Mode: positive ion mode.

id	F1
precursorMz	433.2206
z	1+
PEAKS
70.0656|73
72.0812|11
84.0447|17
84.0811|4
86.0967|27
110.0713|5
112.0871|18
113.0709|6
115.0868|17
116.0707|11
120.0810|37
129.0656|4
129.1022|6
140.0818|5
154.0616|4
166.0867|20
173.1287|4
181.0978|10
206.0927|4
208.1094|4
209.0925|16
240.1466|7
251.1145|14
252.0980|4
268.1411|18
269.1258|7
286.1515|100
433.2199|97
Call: Ion C20H29N6O5+, likely [M+H]+ of C20H28N6O5; structure open. Estimated probability 0.85. RT 3.9 min.
Chance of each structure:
  0.16 N=C(N)NCCCC(NC(=O)C1CCC(=O)N1)C(=O)NC(Cc1ccccc1)C(=O)O as [M+H]+ (in silico)
  0.05 Glu-Arg-Phe, NC(N)=NCCCC(NC(=O)C(N)CCC(=O)O)C(=O)NC(Cc1ccccc1)C(=O)O as [M+H-H2O]+
  0.79 none of these
Peak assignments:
  m/z 70.0656 C4H8N+
  m/z 72.0812 C4H10N+
  m/z 84.0447 C4H6NO+
  m/z 86.0967 C5H12N+
  m/z 110.0713 C5H8N3+
  m/z 112.0871 C5H10N3+
  m/z 113.0709 C5H9N2O+
  m/z 115.0868 C5H11N2O+
  m/z 116.0707 C5H10NO2+
  m/z 120.0810 C8H10N+
  m/z 129.0656 C5H9N2O2+
  m/z 129.1022 C6H13N2O+
  m/z 140.0818 C6H10N3O+
  m/z 154.0616 C6H8N3O2+
  m/z 166.0867 C9H12NO2+
  m/z 173.1287 C8H17N2O2+
  m/z 181.0978 C9H13N2O2+
  m/z 206.0927 C10H12N3O2+
  m/z 209.0925 C10H13N2O3+
  m/z 240.1466 C10H18N5O2+ (C10H11NO3 lost)
  m/z 251.1145 C11H15N4O3+ (C9H14N2O2 lost)
  m/z 252.0980 C11H14N3O4+ (C9H15N3O lost)
  m/z 268.1411 C11H18N5O3+ (C9H11NO2 lost)
  m/z 286.1515 C11H20N5O4+ (C9H9NO lost)
  m/z 433.2199 C20H29N6O5+ precursor

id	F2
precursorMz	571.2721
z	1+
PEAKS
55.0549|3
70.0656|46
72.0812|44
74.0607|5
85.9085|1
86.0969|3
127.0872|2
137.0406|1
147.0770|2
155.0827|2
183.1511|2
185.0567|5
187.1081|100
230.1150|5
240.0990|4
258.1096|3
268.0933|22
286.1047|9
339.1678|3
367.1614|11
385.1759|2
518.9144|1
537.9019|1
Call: Ion formula probably C24H39N6O10+. Estimated probability 0.64. RT 4.0 min.
Peak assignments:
  m/z 70.0656 C4H8N+
  m/z 72.0812 C4H10N+
  m/z 74.0607 C3H8NO+
  m/z 187.1081 C8H15N2O3+
  m/z 268.0933 C11H14N3O5+
  m/z 286.1047 C11H16N3O6+

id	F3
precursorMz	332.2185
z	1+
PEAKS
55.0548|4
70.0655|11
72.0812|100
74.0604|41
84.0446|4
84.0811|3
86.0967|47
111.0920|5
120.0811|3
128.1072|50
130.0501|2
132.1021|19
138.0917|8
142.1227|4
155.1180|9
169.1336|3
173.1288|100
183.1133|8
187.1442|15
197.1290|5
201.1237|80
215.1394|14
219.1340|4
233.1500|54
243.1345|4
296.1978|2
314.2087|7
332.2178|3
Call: Ion C15H30N3O5+, likely [M+H]+ of C15H29N3O5; structure open. Estimated probability 0.96. RT 4.0 min.
Chance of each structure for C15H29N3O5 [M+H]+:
  0.20 Thr-Val-Leu, CC(C)CC(NC(=O)C(NC(=O)C(N)C(C)O)C(C)C)C(=O)O
  0.14 Thr-Val-Ile, CCC(C)C(NC(=O)C(NC(=O)C(N)C(C)O)C(C)C)C(=O)O
  0.66 none of these
Peak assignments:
  m/z 55.0548 C4H7+
  m/z 70.0655 C4H8N+
  m/z 72.0812 C4H10N+
  m/z 74.0604 C3H8NO+
  m/z 86.0967 C5H12N+
  m/z 111.0920 C6H11N2+
  m/z 128.1072 C7H14NO+
  m/z 132.1021 C6H14NO2+
  m/z 138.0917 C8H12NO+ (C7H18N2O4 lost)
  m/z 155.1180 C8H15N2O+ (C7H15NO4 lost)
  m/z 173.1288 C8H17N2O2+ (C7H13NO3 lost)
  m/z 183.1133 C9H15N2O2+ (C6H15NO3 lost)
  m/z 187.1442 C9H19N2O2+ (C6H11NO3 lost)
  m/z 197.1290 C10H17N2O2+ (C5H13NO3 lost)
  m/z 201.1237 C9H17N2O3+ (C6H13NO2 lost)
  m/z 215.1394 C10H19N2O3+ (C5H11NO2 lost)
  m/z 219.1340 C9H19N2O4+ (C6H11NO lost)
  m/z 233.1500 C10H21N2O4+ (C5H9NO lost)
  m/z 314.2087 C15H28N3O4+ (H2O lost)
  m/z 332.2178 C15H30N3O5+ precursor

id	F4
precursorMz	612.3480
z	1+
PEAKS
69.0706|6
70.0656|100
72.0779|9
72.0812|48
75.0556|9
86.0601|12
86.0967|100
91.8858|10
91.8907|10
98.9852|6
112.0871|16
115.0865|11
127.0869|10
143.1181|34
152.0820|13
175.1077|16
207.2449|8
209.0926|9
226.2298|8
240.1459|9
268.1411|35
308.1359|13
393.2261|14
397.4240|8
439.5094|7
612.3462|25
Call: Ion C26H46N9O8+, likely [M+H]+ of C26H45N9O8; structure open. A better scan would help confirm this. Estimated probability 0.70. RT 4.0 min.
Peak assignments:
  m/z 69.0706 C5H9+
  m/z 70.0656 C4H8N+
  m/z 72.0812 C4H10N+
  m/z 75.0556 C2H7N2O+
  m/z 86.0601 C4H8NO+
  m/z 86.0967 C5H12N+
  m/z 112.0871 C5H10N3+
  m/z 115.0865 C5H11N2O+
  m/z 127.0869 C6H11N2O+
  m/z 143.1181 C7H15N2O+
  m/z 152.0820 C7H10N3O+
  m/z 175.1077 C7H15N2O3+
  m/z 209.0926 C10H13N2O3+
  m/z 240.1459 C10H18N5O2+
  m/z 268.1411 C11H18N5O3+
  m/z 308.1359 C13H18N5O4+
  m/z 393.2261 C18H29N6O4+
  m/z 612.3462 C26H46N9O8+ precursor

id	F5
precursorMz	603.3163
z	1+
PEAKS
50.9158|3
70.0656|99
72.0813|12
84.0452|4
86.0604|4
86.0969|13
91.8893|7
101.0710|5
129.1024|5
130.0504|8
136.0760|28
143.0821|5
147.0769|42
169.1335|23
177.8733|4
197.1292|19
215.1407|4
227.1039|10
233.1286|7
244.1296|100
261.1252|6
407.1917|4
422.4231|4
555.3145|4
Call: [M+H]+ of C29H42N6O8; probably CC(C)C(N)C(=O)N1CCCC1C(=O)NC(Cc1ccc(O)cc1)C(=O)N1CCCC1C(=O)NC(CCC(N)=O)C(=O)O or a near isomer. Likely class: Polypeptides. Estimated probability 0.77. RT 4.0 min.
Chance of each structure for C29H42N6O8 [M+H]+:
  0.77 CC(C)C(N)C(=O)N1CCCC1C(=O)NC(Cc1ccc(O)cc1)C(=O)N1CCCC1C(=O)NC(CCC(N)=O)C(=O)O
  0.23 none of these
Peak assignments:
  m/z 70.0656 C4H8N+
  m/z 72.0813 C4H10N+
  m/z 86.0604 C4H8NO+
  m/z 86.0969 C5H12N+
  m/z 101.0710 C4H9N2O+
  m/z 129.1024 C6H13N2O+
  m/z 130.0504 C5H8NO3+
  m/z 136.0760 C8H10NO+
  m/z 143.0821 C6H11N2O2+
  m/z 147.0769 C5H11N2O3+
  m/z 169.1335 C9H17N2O+
  m/z 197.1292 C10H17N2O2+
  m/z 233.1286 C13H17N2O2+
  m/z 244.1296 C10H18N3O4+
  m/z 407.1917 C19H27N4O6+ (C10H16N2O2 lost)

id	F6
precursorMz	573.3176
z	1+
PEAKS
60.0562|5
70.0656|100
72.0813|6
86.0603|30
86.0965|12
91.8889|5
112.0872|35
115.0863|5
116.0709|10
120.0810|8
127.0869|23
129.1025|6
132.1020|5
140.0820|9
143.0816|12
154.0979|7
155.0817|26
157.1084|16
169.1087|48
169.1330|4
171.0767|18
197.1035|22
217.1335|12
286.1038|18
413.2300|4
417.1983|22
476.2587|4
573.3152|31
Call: [M+H]+ of C27H40N8O6; a weak lead is NC(N)=NCCCC(N)C(=O)NCC(=O)N1CCCC1C(=O)NC(Cc1ccccc1)C(=O)N1CCCC1C(=O)O or something close to it. Estimated probability 0.52. RT 4.0 min.
Chance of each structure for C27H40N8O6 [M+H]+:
  0.42 NC(N)=NCCCC(N)C(=O)NCC(=O)N1CCCC1C(=O)NC(Cc1ccccc1)C(=O)N1CCCC1C(=O)O
  0.58 none of these
Peak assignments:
  m/z 70.0656 C4H8N+
  m/z 72.0813 C4H10N+
  m/z 86.0603 C4H8NO+
  m/z 86.0965 C5H12N+
  m/z 112.0872 C5H10N3+
  m/z 115.0863 C5H11N2O+
  m/z 116.0709 C5H10NO2+
  m/z 120.0810 C8H10N+
  m/z 127.0869 C6H11N2O+
  m/z 129.1025 C6H13N2O+
  m/z 132.1020 C6H14NO2+
  m/z 140.0820 C6H10N3O+
  m/z 143.0816 C6H11N2O2+
  m/z 154.0979 C7H12N3O+
  m/z 155.0817 C7H11N2O2+
  m/z 157.1084 C6H13N4O+
  m/z 169.1087 C7H13N4O+
  m/z 169.1330 C9H17N2O+
  m/z 171.0767 C7H11N2O3+
  m/z 197.1035 C8H13N4O2+
  m/z 217.1335 C13H17N2O+
  m/z 286.1038 C11H16N3O6+
  m/z 413.2300 C21H29N6O3+ (C6H12N2O3 lost)
  m/z 573.3152 C27H41N8O6+ precursor

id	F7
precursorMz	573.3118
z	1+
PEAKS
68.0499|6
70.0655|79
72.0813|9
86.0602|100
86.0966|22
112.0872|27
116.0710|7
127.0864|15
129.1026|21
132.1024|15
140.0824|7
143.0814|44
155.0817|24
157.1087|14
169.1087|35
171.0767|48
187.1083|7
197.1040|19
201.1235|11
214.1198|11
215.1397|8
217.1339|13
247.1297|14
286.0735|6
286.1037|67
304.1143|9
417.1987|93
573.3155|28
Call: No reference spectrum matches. Ranked ion formulas (unconfirmed): C26H45N4O10+ 0.10. By mass alone: 171.0767 C7H11N2O3+, 169.1087 C7H13N4O+, 157.1087 C6H13N4O+, 155.0817 C7H11N2O2+, 143.0814 C6H11N2O2+, 140.0824 C6H10N3O+, 132.1024 C6H14NO2+, 129.1026 C6H13N2O+, 127.0864 C6H11N2O+, 116.0710 C5H10NO2+, 112.0872 C5H10N3+, 86.0966 C5H12N+, 86.0602 C4H8NO+, 72.0813 C4H10N+, 70.0655 C4H8N+, 68.0499 C4H6N+. Often a marker: 86.0966 (leucine or isoleucine immonium), 70.0655 (proline immonium); isomers are possible. RT 4.1 min.

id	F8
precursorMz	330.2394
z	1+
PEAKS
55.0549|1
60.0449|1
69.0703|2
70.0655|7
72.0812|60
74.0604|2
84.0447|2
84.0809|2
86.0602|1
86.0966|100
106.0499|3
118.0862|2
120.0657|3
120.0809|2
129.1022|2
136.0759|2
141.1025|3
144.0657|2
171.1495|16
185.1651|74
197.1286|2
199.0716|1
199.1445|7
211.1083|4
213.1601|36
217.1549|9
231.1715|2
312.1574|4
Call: [M+H]+ of C16H31N3O4; a weak lead is Val-Val-Ile, CCC(C)C(NC(=O)C(NC(=O)C(N)C(C)C)C(C)C)C(=O)O or something close to it. Likely class: Polypeptides. Estimated probability 0.52. RT 4.1 min.
Chance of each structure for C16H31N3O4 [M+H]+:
  0.21 Val-Val-Ile, CCC(C)C(NC(=O)C(NC(=O)C(N)C(C)C)C(C)C)C(=O)O
  0.13 Val-Ile-Val, CCC(C)C(NC(=O)C(N)C(C)C)C(=O)NC(C(=O)O)C(C)C
  0.66 none of these
Peak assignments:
  m/z 70.0655 C4H8N+
  m/z 72.0812 C4H10N+
  m/z 86.0966 C5H12N+
  m/z 171.1495 C9H19N2O+ (C7H13NO3 lost)
  m/z 185.1651 C10H21N2O+ (C6H11NO3 lost)
  m/z 199.1445 C10H19N2O2+ (C6H13NO2 lost)
  m/z 213.1601 C11H21N2O2+ (C5H11NO2 lost)
  m/z 217.1549 C10H21N2O3+ (C6H11NO lost)

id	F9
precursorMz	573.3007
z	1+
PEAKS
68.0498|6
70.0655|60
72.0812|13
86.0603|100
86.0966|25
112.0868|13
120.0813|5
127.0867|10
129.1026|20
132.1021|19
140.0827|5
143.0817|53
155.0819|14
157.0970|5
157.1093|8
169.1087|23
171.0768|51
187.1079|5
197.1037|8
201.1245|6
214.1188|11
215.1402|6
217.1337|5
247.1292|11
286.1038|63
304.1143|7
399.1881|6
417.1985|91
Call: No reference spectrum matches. Formula: undetermined. By mass alone: 171.0768 C7H11N2O3+, 169.1087 C7H13N4O+, 155.0819 C7H11N2O2+, 143.0817 C6H11N2O2+, 132.1021 C6H14NO2+, 129.1026 C6H13N2O+, 127.0867 C6H11N2O+, 112.0868 C5H10N3+, 86.0966 C5H12N+, 86.0603 C4H8NO+, 72.0812 C4H10N+, 70.0655 C4H8N+, 68.0498 C4H6N+. Often a marker: 86.0966 (leucine or isoleucine immonium), 70.0655 (proline immonium); isomers are possible. RT 4.1 min.

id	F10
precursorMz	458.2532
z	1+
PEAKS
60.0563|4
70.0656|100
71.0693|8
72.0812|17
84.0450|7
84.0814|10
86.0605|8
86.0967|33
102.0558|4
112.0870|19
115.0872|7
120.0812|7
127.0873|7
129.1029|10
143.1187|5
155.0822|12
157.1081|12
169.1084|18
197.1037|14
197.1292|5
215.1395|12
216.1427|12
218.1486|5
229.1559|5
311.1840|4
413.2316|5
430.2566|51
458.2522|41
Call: Ion formula probably C22H32N7O4+. Estimated probability 0.80. RT 4.1 min.
Chance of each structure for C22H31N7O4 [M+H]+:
  0.08 N=C(N)NCCCC1NC(=O)CNC(=O)C2CCCN2C(=O)C(Cc2ccccc2)NC1=O (in silico)
  0.04 N=C(N)NCCCC1NC(=O)C(Cc2ccccc2)NC(=O)C2CCCN2C(=O)CNC1=O (in silico)
  0.88 none of these
Peak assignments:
  m/z 70.0656 C4H8N+
  m/z 72.0812 C4H10N+
  m/z 84.0450 C4H6NO+
  m/z 84.0814 C5H10N+
  m/z 86.0605 C4H8NO+
  m/z 86.0967 C5H12N+
  m/z 102.0558 C4H8NO2+
  m/z 112.0870 C5H10N3+
  m/z 115.0872 C5H11N2O+
  m/z 120.0812 C8H10N+
  m/z 127.0873 C6H11N2O+
  m/z 129.1029 C6H13N2O+
  m/z 143.1187 C7H15N2O+
  m/z 155.0822 C7H11N2O2+
  m/z 157.1081 C6H13N4O+
  m/z 169.1084 C7H13N4O+
  m/z 197.1037 C8H13N4O2+
  m/z 197.1292 C10H17N2O2+
  m/z 215.1395 C10H19N2O3+
  m/z 229.1559 C11H21N2O3+
  m/z 413.2316 C21H29N6O3+ (CH3NO lost)
  m/z 430.2566 C21H32N7O3+ (CO lost)
  m/z 458.2522 C22H32N7O4+ precursor

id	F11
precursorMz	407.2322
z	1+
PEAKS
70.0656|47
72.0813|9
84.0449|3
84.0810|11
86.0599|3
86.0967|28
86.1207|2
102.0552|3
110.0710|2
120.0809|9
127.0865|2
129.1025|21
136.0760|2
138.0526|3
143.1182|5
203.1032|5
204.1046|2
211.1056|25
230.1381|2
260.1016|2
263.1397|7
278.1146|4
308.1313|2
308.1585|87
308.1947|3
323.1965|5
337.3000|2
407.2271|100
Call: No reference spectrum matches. Formula: undetermined. By mass alone: 143.1182 C7H15N2O+, 129.1025 C6H13N2O+, 120.0809 C8H10N+, 86.0967 C5H12N+, 84.0810 C5H10N+, 72.0813 C4H10N+, 70.0656 C4H8N+. Often a marker: 86.0967 (leucine or isoleucine immonium), 70.0656 (proline immonium); isomers are possible. RT 4.1 min.

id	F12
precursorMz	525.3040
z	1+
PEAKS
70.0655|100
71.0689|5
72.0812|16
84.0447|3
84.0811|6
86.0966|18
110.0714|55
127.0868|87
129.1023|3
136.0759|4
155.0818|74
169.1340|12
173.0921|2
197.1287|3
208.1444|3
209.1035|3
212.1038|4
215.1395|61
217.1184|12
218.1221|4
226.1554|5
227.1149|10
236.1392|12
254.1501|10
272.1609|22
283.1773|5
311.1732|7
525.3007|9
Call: Ion formula probably C24H41N6O7+. Estimated probability 0.72. RT 4.2 min.
Peak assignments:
  m/z 70.0655 C4H8N+
  m/z 72.0812 C4H10N+
  m/z 84.0811 C5H10N+
  m/z 86.0966 C5H12N+
  m/z 110.0714 C5H8N3+
  m/z 127.0868 C6H11N2O+
  m/z 136.0759 C8H10NO+
  m/z 155.0818 C7H11N2O2+
  m/z 169.1340 C9H17N2O+
  m/z 215.1395 C10H19N2O3+
  m/z 217.1184 C9H17N2O4+
  m/z 226.1554 C11H20N3O2+
  m/z 227.1149 C9H15N4O3+
  m/z 236.1392 C12H18N3O2+
  m/z 254.1501 C12H20N3O3+
  m/z 272.1609 C12H22N3O4+
  m/z 283.1773 C13H23N4O3+
  m/z 525.3007 C24H41N6O7+ precursor

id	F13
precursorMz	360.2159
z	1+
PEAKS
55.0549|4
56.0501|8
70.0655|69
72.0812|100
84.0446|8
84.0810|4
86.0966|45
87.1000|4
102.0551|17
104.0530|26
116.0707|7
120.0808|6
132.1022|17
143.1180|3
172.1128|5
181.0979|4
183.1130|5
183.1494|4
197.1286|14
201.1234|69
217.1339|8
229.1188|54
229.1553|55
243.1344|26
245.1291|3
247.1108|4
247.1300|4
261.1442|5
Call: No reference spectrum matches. Formula: undetermined. By mass alone: 132.1022 C6H14NO2+, 120.0808 C8H10N+, 116.0707 C5H10NO2+, 102.0551 C4H8NO2+, 86.0966 C5H12N+, 84.0446 C4H6NO+, 72.0812 C4H10N+, 70.0655 C4H8N+, 56.0501 C3H6N+. Often a marker: 86.0966 (leucine or isoleucine immonium), 70.0655 (proline immonium); isomers are possible. RT 4.2 min.

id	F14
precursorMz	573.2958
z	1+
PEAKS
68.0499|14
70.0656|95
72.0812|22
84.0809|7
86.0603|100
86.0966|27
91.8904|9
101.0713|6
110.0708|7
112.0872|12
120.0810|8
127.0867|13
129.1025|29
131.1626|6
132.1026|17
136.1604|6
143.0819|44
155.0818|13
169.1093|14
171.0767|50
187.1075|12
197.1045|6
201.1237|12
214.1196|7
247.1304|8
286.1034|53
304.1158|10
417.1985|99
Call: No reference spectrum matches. Formula: undetermined. By mass alone: 171.0767 C7H11N2O3+, 155.0818 C7H11N2O2+, 143.0819 C6H11N2O2+, 132.1026 C6H14NO2+, 129.1025 C6H13N2O+, 127.0867 C6H11N2O+, 120.0810 C8H10N+, 112.0872 C5H10N3+, 101.0713 C4H9N2O+, 86.0966 C5H12N+, 86.0603 C4H8NO+, 84.0809 C5H10N+, 72.0812 C4H10N+, 70.0656 C4H8N+, 68.0499 C4H6N+. Often a marker: 86.0966 (leucine or isoleucine immonium), 70.0656 (proline immonium); isomers are possible. RT 4.2 min.

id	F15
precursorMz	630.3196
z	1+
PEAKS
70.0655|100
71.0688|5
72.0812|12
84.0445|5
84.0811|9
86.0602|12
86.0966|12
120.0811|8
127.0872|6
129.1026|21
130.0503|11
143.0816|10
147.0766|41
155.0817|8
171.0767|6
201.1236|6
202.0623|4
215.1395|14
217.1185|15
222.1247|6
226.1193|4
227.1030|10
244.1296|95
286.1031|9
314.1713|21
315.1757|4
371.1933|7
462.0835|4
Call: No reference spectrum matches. Ranked ion formulas (unconfirmed): C24H48N5O14+ 0.40. By mass alone: 171.0767 C7H11N2O3+, 155.0817 C7H11N2O2+, 147.0766 C5H11N2O3+, 143.0816 C6H11N2O2+, 130.0503 C5H8NO3+, 129.1026 C6H13N2O+, 127.0872 C6H11N2O+, 120.0811 C8H10N+, 86.0966 C5H12N+, 86.0602 C4H8NO+, 84.0811 C5H10N+, 84.0445 C4H6NO+, 72.0812 C4H10N+, 70.0655 C4H8N+. Often a marker: 70.0655 (proline immonium); isomers are possible. RT 4.2 min.

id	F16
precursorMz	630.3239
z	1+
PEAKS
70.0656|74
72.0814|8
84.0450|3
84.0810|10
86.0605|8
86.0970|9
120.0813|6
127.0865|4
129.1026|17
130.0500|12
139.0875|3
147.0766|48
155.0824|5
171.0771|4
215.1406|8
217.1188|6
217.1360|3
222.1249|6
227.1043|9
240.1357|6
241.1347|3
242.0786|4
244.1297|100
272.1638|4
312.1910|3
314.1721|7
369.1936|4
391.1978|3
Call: Ion C30H44N7O8+, likely [M+H]+ of C30H43N7O8; structure open. Likely class: Polypeptides. A better scan would help confirm this. Estimated probability 0.89. RT 4.2 min.
Chance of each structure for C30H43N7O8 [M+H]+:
  0.18 NCCCCC(NC(=O)C1CCC(=O)N1)C(=O)NC(Cc1ccccc1)C(=O)N1CCCC1C(=O)NC(CCC(N)=O)C(=O)O (in silico)
  0.82 none of these
Peak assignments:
  m/z 70.0656 C4H8N+
  m/z 72.0814 C4H10N+
  m/z 84.0810 C5H10N+
  m/z 86.0605 C4H8NO+
  m/z 86.0970 C5H12N+
  m/z 120.0813 C8H10N+
  m/z 129.1026 C6H13N2O+
  m/z 130.0500 C5H8NO3+
  m/z 147.0766 C5H11N2O3+
  m/z 155.0824 C7H11N2O2+
  m/z 217.1188 C9H17N2O4+
  m/z 222.1249 C11H16N3O2+
  m/z 227.1043 C11H11N6+
  m/z 242.0786 C10H8N7O+
  m/z 244.1297 C10H18N3O4+
  m/z 369.1936 C20H25N4O3+

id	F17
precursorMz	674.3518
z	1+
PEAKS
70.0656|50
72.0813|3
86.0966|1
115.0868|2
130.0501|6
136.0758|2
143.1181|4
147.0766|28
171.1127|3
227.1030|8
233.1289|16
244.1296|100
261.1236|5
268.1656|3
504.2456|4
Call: [M+H]+ of C32H47N7O9; a weak lead is CC(N)C(=O)NC(C(=O)N1CCCC1C(=O)NC(Cc1ccc(O)cc1)C(=O)N1CCCC1C(=O)NC(CCC(N)=O)C(=O)O)C(C)C or something close to it. Likely class: Carboxylic acids and derivatives. Estimated probability 0.52. RT 4.2 min.
Chance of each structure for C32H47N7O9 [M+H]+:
  0.38 CC(N)C(=O)NC(C(=O)N1CCCC1C(=O)NC(Cc1ccc(O)cc1)C(=O)N1CCCC1C(=O)NC(CCC(N)=O)C(=O)O)C(C)C
  0.62 none of these
Peak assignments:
  m/z 70.0656 C4H8N+
  m/z 130.0501 C5H8NO3+
  m/z 143.1181 C7H15N2O+
  m/z 147.0766 C5H11N2O3+
  m/z 227.1030 C10H15N2O4+
  m/z 233.1289 C13H17N2O2+
  m/z 244.1296 C10H18N3O4+
  m/z 261.1236 C14H17N2O3+

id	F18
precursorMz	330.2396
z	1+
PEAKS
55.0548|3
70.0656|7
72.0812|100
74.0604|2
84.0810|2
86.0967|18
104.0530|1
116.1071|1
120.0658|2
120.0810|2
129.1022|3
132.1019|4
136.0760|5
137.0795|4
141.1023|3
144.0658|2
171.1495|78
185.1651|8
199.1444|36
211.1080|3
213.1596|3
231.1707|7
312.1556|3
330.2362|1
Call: Ion C16H32N3O4+, likely [M+H]+ of C16H31N3O4; structure open. Estimated probability 0.99. RT 4.3 min.
Chance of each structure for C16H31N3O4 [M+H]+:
  0.29 Val-Val-Leu, CC(C)CC(NC(=O)C(NC(=O)C(N)C(C)C)C(C)C)C(=O)O
  0.18 Val-Val-Ile, CCC(C)C(NC(=O)C(NC(=O)C(N)C(C)C)C(C)C)C(=O)O
  0.53 none of these
Peak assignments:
  m/z 70.0656 C4H8N+
  m/z 72.0812 C4H10N+
  m/z 86.0967 C5H12N+
  m/z 132.1019 C6H14NO2+ (C10H18N2O2 lost)
  m/z 136.0760 C8H10NO+ (C8H22N2O3 lost)
  m/z 171.1495 C9H19N2O+ (C7H13NO3 lost)
  m/z 185.1651 C10H21N2O+ (C6H11NO3 lost)
  m/z 199.1444 C10H19N2O2+ (C6H13NO2 lost)
  m/z 231.1707 C11H23N2O3+ (C5H9NO lost)
  m/z 330.2362 C16H32N3O4+ precursor

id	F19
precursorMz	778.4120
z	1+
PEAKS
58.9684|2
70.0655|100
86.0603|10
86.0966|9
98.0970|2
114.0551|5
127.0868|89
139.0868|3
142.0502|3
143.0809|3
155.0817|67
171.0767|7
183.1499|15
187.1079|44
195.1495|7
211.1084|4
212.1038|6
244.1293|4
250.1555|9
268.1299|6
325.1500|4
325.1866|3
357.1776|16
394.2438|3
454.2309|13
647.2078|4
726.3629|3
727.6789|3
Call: Ion C35H56N9O11+, likely [M+H]+ of C35H55N9O11; structure open. Likely class: Polypeptides. Estimated probability 0.89. RT 4.3 min.
Chance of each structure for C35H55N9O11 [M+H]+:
  0.11 CC(C)CC(NC(=O)C1CCCN1C(=O)CN)C(=O)NCC(=O)N1CCCC1C(=O)N1CC(O)CC1C(=O)NCC(=O)N1CCCC1C(=O)NC(C)C(=O)O (in silico)
  0.89 none of these
Peak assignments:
  m/z 70.0655 C4H8N+
  m/z 86.0603 C4H8NO+
  m/z 86.0966 C5H12N+
  m/z 114.0551 C5H8NO2+
  m/z 127.0868 C6H11N2O+
  m/z 155.0817 C7H11N2O2+
  m/z 171.0767 C7H11N2O3+
  m/z 183.1499 C10H19N2O+
  m/z 187.1079 C8H15N2O3+
  m/z 195.1495 C11H19N2O+
  m/z 211.1084 C10H15N2O3+
  m/z 212.1038 C9H14N3O3+
  m/z 244.1293 C10H18N3O4+
  m/z 250.1555 C13H20N3O2+
  m/z 268.1299 C12H18N3O4+

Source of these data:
Source given for the study: 818|Bacteroides thetaiotaomicron
Acquired on: Q Exactive
Preparation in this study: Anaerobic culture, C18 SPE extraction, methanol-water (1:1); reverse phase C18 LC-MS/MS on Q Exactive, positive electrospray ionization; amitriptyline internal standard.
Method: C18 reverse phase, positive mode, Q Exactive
Medium: PSB
Treatment: Pickles extract
Time: 0 h
Extract: C18 SPE, methanol-water (1:1)
Study: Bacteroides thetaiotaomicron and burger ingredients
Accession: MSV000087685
